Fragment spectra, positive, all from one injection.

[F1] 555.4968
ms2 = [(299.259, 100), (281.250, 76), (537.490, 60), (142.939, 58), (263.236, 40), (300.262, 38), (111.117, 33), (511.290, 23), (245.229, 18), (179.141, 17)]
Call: Tentative composition C34H67O5+. tR 9.5 min.

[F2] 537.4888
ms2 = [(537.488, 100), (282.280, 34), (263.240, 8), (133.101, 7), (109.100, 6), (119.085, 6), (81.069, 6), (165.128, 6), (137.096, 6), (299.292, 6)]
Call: Tentative composition C34H65O4+. This ion alone may not settle the call. tR 9.5 min.

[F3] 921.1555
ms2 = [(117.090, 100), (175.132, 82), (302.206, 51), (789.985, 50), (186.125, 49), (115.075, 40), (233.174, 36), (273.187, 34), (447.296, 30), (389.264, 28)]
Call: Fragments with one fitting formula: 115.075 C6H11O2+. No confident formula. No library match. tR 9.5 min.

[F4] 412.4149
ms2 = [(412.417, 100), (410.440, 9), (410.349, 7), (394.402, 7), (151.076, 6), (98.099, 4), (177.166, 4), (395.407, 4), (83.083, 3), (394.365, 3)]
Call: Losses from the precursor: H2O to 394.402. No confident formula. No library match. tR 9.5 min.

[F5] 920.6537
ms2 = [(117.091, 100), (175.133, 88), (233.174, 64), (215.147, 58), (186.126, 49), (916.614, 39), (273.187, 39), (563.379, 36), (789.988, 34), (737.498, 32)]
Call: Fragments with one fitting formula: 117.091 C6H13O2+. No confident formula. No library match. tR 9.5 min.

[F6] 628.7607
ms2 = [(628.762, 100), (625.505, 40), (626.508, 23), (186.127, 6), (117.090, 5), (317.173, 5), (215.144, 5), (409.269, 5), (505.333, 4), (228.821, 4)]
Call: Reads as inorganic or metal-containing ion. A better scan would help confirm this. tR 9.5 min.

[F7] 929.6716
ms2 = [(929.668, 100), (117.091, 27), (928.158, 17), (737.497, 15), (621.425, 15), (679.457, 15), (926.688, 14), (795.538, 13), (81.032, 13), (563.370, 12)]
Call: Fragments with one fitting formula: 117.091 C6H13O2+. No confident formula. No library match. tR 9.6 min.

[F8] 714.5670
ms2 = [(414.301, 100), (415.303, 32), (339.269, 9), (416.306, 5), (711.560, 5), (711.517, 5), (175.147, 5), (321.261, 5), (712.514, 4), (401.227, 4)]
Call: Ion C44H76NO6+, likely [M+H]+ of C44H75NO6; structure open. A better scan would help confirm this. tR 9.6 min.
Fragment ions: 414.301 = C26H40NO3+; 175.147 = C13H19+
Possible structures for C44H75NO6 [M+H]+ (probability): CCCCCCCCC=CCCCCCCCC(=O)OC1CCC2(C)C(CCC3C2CC(O)C2(C)C(C(C)CCC(=O)NCC(=O)O)CCC32)C1 (in silico) (0.11); CCCCCCCCC=CCCCCCCCC(=O)OC1CCC2(C)C(C1)CC(O)C1C2CCC2(C)C(C(C)CCC(=O)NCC(=O)O)CCC12 (in silico) (0.04); other (0.85)

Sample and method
Sample origin: Homo sapiens
Mass spectrometer: maXis
Material: feces
Title: Danone fermentation study
